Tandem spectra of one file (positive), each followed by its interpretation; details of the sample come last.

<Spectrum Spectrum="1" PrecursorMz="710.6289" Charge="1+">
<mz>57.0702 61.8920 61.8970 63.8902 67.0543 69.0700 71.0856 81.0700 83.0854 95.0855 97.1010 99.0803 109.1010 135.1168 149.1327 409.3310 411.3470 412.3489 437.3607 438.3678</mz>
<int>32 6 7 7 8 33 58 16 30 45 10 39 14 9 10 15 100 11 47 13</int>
<annotation>"C4H9+" "" "" "" "C5H7+" "C5H9+" "C5H11+" "C6H9+" "C6H11+" "C7H11+" "C7H13+" "C6H11O+" "C8H13+" "C10H15+" "C11H17+" "C25H45O4+" "C25H47O4+" "" "C27H49O4+" ""</annotation>
</Spectrum>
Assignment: Likely formula C43H80O6 ([M+NH4]+, ion C43H84NO6+). Likely class: Glycerolipids. Confidence 0.95. tR 9.5 min.

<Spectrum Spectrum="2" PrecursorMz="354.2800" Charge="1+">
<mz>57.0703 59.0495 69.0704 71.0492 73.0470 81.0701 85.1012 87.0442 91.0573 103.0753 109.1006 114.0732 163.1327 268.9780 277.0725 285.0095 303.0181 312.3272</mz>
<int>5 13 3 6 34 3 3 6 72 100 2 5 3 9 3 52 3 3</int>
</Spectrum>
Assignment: Small ions: 87.0442 C4H7O2+, 59.0495 C3H7O+. No confident formula. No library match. tR 9.6 min.

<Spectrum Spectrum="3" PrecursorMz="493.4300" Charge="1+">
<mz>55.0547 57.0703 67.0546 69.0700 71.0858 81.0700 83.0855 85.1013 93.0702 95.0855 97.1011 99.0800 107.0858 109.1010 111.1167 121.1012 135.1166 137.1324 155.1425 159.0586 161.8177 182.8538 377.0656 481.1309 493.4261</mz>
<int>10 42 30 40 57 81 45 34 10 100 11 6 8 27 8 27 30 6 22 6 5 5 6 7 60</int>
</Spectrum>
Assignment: Small ions: 137.1324 C10H17+, 135.1166 C10H15+, 121.1012 C9H13+, 111.1167 C8H15+, 109.1010 C8H13+, 107.0858 C8H11+, 97.1011 C7H13+, 95.0855 C7H11+, 93.0702 C7H9+, 85.1013 C6H13+, 83.0855 C6H11+, 81.0700 C6H9+, 71.0858 C5H11+, 69.0700 C5H9+, 67.0546 C5H7+, 57.0703 C4H9+, 55.0547 C4H7+. No confident formula. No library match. tR 9.7 min.

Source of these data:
MS platform: Q Exactive
This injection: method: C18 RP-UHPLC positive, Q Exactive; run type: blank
Title: cheese cultures - Jan 2018
